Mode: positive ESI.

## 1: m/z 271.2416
95.086 = 82 C7H11+ (C13H20 lost)
107.086 = 58 C8H11+ (C12H20 lost)
109.102 = 89 C8H13+ (C12H18 lost)
121.102 = 65 C9H13+ (C11H18 lost)
123.117 = 54 C9H15+ (C11H16 lost)
135.117 = 49 C10H15+ (C10H16 lost)
147.117 = 63 C11H15+ (C9H16 lost)
149.133 = 80 C11H17+ (C9H14 lost)
159.117 = 55 C12H15+ (C8H16 lost)
161.133 = 104 C12H17+ (C8H14 lost)
163.148 = 65 C12H19+ (C8H12 lost)
175.148 = 100 C13H19+ (C7H12 lost)
201.164 = 105 C15H21+ (C5H10 lost)
215.179 = 150 C16H23+ (C4H8 lost)
226.123 = 189
228.126 = 105
243.149 = 144
271.242 = 999 C20H31+ precursor
Annotation: The ion is C20H31+. Observed at 12.8 min.

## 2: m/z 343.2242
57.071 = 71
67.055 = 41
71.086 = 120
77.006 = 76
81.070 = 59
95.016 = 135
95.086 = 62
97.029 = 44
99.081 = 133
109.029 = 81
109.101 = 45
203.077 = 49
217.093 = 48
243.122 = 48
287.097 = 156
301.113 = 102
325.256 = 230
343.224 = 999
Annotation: By mass alone: 109.101 C8H13+, 109.029 C6H5O2+, 99.081 C6H11O+, 97.029 C5H5O2+, 95.086 C7H11+, 81.070 C6H9+, 71.086 C5H11+, 67.055 C5H7+, 57.071 C4H9+. Observed at 13.0 min.

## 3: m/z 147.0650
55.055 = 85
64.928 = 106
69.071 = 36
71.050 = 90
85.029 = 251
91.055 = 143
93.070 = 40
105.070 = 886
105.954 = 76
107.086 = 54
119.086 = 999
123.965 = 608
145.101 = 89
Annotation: C6H11O4+; most likely C6H10O4 as [M+H]+. No structure assigned. Observed at 12.3 min.

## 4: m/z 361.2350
57.071 = 46 C4H9+
71.086 = 63 C5H11+
99.081 = 52 C6H11O+
109.098 = 40
121.039 = 39
177.089 = 116 C9H14NaO2+ (C11H20O2 lost)
233.153 = 44 C13H22NaO2+ (C7H12O2 lost)
245.152 = 250 C14H22NaO2+ (C6H12O2 lost)
259.166 = 61
319.267 = 41
338.204 = 47
343.224 = 102 C20H32NaO3+ (H2O lost)
361.235 = 999 C20H34NaO4+ precursor
Annotation: Best ion formula, uncertain: C20H34NaO4+. Observed at 12.5 min.

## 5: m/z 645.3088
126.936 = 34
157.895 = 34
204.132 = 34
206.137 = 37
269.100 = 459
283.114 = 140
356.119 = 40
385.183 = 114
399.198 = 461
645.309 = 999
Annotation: Best ion formula, uncertain: C29H50NaO14+. Observed at 12.5 min.

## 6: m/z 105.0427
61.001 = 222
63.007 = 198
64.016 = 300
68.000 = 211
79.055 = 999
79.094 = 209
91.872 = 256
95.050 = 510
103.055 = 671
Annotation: Not annotated. Observed at 12.4 min.

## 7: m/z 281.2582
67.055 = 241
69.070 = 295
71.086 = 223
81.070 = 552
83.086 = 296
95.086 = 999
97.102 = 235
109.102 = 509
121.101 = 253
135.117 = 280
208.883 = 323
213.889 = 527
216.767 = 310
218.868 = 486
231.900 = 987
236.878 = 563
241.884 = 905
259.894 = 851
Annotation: By mass alone: 121.101 C9H13+, 109.102 C8H13+, 97.102 C7H13+, 95.086 C7H11+, 83.086 C6H11+, 81.070 C6H9+, 71.086 C5H11+, 69.070 C5H9+, 67.055 C5H7+. Observed at 12.6 min.

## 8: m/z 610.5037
60.045 = 327 C2H6NO+
67.055 = 47 C5H7+
81.071 = 62 C6H9+
93.002 = 51
95.086 = 47 C7H11+
108.119 = 44
261.993 = 42
277.908 = 54
280.263 = 148
298.274 = 119
310.943 = 46
320.258 = 92
338.269 = 599
436.145 = 41
558.296 = 51
574.481 = 61
592.494 = 999 C36H66NO5+ (H2O lost)
610.505 = 242 C36H68NO6+ precursor
Annotation: Best ion formula, uncertain: C36H68NO6+. Observed at 12.6 min.

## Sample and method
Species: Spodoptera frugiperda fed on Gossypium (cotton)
Acquired on: Q Exactive
Preparation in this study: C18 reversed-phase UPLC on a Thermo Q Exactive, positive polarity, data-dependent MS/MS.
Material: larval faeces
Method: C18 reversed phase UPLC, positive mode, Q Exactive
Dataset: Massive Cotton pos gutcontent faeces
Accession: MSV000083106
